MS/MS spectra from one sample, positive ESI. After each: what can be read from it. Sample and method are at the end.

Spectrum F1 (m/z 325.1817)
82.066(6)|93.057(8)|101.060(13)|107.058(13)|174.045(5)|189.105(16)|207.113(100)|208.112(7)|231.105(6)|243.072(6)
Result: Best ion formula, uncertain: C16H25N2O5+. Elutes at 2.3 min.
Peak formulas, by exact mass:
82.066: C5H8N+
101.060: C5H9O2+
107.058: C6H7N2+
207.113: C11H15N2O2+
208.112: C15H14N+

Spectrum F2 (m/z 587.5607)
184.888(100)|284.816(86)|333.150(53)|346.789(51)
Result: Reads as inorganic or metal-containing ion. This scan alone may not settle the call. Elutes at 9.7 min.

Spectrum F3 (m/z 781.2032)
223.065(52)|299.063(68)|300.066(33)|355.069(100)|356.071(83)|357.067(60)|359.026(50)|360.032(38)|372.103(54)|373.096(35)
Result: Reads as siloxane background ion. This scan alone may not settle the call. Elutes at 10.0 min.

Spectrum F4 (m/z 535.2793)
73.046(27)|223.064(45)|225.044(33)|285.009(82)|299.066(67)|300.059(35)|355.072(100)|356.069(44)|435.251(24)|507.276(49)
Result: Reads as siloxane background ion. Elutes at 8.4 min.

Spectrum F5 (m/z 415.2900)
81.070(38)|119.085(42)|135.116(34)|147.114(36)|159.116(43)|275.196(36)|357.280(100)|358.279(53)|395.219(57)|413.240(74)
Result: Best ion formula, uncertain: C26H39O4+. May be an in-source fragment. Elutes at 6.0 min.
Peak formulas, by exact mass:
81.070: C6H9+
119.085: C9H11+
135.116: C10H15+
159.116: C12H15+
275.196: C18H27O2+
357.280: C24H37O2+ (C2H2O2 lost)

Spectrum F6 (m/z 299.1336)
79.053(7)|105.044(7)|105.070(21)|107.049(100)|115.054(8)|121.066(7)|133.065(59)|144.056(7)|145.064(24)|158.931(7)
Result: Likely formula C18H18O4 ([M+H]+, ion C18H19O4+). Elutes at 4.5 min.
Peak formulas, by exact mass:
79.053: C6H7+
105.070: C8H9+
107.049: C7H7O+
115.054: C9H7+
121.066: C8H9O+
133.065: C9H9O+
145.064: C10H9O+

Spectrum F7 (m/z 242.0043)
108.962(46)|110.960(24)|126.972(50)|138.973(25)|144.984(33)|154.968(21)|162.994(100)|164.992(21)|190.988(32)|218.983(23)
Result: Reads as inorganic or metal-containing ion. Elutes at 0.2 min.

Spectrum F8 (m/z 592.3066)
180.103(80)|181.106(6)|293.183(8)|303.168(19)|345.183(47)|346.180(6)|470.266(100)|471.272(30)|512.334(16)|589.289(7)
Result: Best ion formula, uncertain: C33H42N3O7+. This ion alone may not settle the call. Elutes at 5.1 min.
Peak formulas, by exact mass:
180.103: C10H14NO2+
293.183: C16H25N2O3+
303.168: C17H23N2O3+
345.183: C24H25O2+
346.180: C23H24NO2+

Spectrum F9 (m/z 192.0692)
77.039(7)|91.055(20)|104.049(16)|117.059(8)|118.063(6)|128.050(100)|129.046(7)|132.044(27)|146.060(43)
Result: Reads as calcium adduct ion (CaC7H12N4+). Elutes at 2.7 min.

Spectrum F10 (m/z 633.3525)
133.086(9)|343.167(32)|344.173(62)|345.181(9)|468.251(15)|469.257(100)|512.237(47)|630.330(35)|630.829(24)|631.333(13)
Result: Best ion formula, uncertain: C32H49N4O9+. This ion alone may not settle the call. Elutes at 3.9 min.

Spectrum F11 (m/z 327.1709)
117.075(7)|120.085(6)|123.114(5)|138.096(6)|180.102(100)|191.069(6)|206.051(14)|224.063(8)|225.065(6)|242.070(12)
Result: Best ion formula, uncertain: C19H23N2O3+. Elutes at 5.4 min.
Peak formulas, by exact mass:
123.114: C9H15+
180.102: C10H14NO2+
191.069: C11H11O3+
225.065: C13H9N2O2+

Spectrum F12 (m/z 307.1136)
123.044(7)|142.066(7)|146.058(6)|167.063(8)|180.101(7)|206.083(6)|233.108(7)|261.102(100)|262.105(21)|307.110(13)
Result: Best ion formula, uncertain: C18H15N2O3+. Elutes at 3.4 min.
Peak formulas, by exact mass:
123.044: C7H7O2+
142.066: C10H8N+
146.058: C9H8NO+
233.108: C16H13N2+ (C2H2O3 lost)
261.102: C17H13N2O+ (CH2O2 lost)

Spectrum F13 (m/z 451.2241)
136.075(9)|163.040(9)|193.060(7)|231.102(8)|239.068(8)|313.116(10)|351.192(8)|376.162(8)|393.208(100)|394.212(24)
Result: Best ion formula, uncertain: C21H31N4O7+. This scan alone may not settle the call. Elutes at 3.0 min.
Peak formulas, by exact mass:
136.075: C8H10NO+
163.040: C9H7O3+
193.060: C9H9N2O3+
231.102: C14H15O3+
313.116: C12H17N4O6+
351.192: C18H27N2O5+
393.208: C19H29N4O5+ (C2H2O2 lost)
Possible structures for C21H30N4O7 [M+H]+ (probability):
CC(N)C(=O)NC(CC(=O)O)C(=O)NC(Cc1ccccc1)C(=O)NC(C(=O)O)C(C)C (in silico): 10%
something else: 90%

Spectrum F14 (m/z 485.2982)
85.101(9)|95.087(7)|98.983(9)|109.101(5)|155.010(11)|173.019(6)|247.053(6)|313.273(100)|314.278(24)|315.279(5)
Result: Best ion formula, uncertain: C24H47NaO6P+. This ion alone may not settle the call. Elutes at 6.7 min.
Peak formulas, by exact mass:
85.101: C6H13+
95.087: C7H11+
109.101: C8H13+
313.273: C19H37O3+

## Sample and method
Organism or sample type: Homo sapiens
Mass spectrometer: maXis
Preparation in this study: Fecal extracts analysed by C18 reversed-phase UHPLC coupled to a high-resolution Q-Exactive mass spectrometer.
This injection: clinical group: healthy; material: feces
Data set: IBD Severity Part 2 Human Samples
Repository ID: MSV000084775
